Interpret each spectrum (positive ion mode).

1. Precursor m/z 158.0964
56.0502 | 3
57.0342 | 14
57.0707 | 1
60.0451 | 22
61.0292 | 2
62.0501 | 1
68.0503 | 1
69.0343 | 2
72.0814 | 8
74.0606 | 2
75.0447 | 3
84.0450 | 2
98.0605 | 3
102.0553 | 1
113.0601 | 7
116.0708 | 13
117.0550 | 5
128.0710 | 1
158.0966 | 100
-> The ion is C11H12N+. Possibly formed in the source. Retention time: 17.9 min.

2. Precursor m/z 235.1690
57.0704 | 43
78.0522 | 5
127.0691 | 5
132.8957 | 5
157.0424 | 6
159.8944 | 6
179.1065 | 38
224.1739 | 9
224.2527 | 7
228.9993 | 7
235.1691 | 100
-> Tentatively 3,5-Ditert-butyl-4-hydroxybenzaldehyde, CC(C)(C)c1cc(C=O)cc(C(C)(C)C)c1O (C15H22O2, [M+H]+). Retention time: 17.7 min.
Ranked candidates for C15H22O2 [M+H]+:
3,5-Ditert-butyl-4-hydroxybenzaldehyde, CC(C)(C)c1cc(C=O)cc(C(C)(C)C)c1O: 55%
3,5-Di-tert-butylsalicylaldehyde, CC(C)(C)c1cc(C=O)c(O)c(C(C)(C)C)c1: 12%
not listed: 33%
Fragment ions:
235.1691 C15H23O2+ precursor
179.1065 C11H15O2+ (C4H8 lost)
57.0704 C4H9+ (C11H14O2 lost)

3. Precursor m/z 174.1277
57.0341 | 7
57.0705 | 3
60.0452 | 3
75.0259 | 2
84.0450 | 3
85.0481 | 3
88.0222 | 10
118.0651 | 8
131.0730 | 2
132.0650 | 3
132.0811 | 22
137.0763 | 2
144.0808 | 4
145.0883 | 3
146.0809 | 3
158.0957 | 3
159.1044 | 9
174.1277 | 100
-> Likely 2,2,4-Trimethyl-1,2-dihydroquinoline, CC1=CC(C)(C)Nc2ccccc21 (C12H15N, [M+H]+). Retention time: 17.7 min.
Ranked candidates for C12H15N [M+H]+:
2,2,4-Trimethyl-1,2-dihydroquinoline, CC1=CC(C)(C)Nc2ccccc21: 79%
not listed: 21%
Fragment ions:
174.1277 C12H16N+ precursor
159.1044 C11H13N+•
145.0883 C10H11N+•
144.0808 C10H10N+ (C2H6 lost)
132.0811 C9H10N+ (C3H6 lost)
131.0730 C9H9N+•
118.0651 C8H8N+ (C4H8 lost)
57.0705 C4H9+ (C8H7N lost)

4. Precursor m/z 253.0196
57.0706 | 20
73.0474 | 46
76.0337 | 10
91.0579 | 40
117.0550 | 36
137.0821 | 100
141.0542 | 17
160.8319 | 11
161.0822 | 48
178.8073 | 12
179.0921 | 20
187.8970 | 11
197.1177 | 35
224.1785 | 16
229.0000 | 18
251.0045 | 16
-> Probably not a sample metabolite as such: iron adduct ion, FeC7H17O4S+. A better scan would help confirm this. Retention time: 17.8 min.

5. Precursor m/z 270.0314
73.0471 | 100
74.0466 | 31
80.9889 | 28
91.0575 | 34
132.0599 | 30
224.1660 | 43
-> Likely siloxane background ion. A better scan would help confirm this. Retention time: 17.7 min.

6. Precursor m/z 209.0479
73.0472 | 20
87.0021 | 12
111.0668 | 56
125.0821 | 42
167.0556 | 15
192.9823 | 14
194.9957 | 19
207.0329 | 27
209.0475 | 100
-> Small ions: 111.0668 C4H7N4+. No formula scored well. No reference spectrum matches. Retention time: 17.9 min.

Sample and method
Instrument: Q Exactive HF
Preparation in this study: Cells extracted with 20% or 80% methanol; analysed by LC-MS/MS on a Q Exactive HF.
Sample: medium: BG11; run type: medium control; extract: 80% methanol
Project: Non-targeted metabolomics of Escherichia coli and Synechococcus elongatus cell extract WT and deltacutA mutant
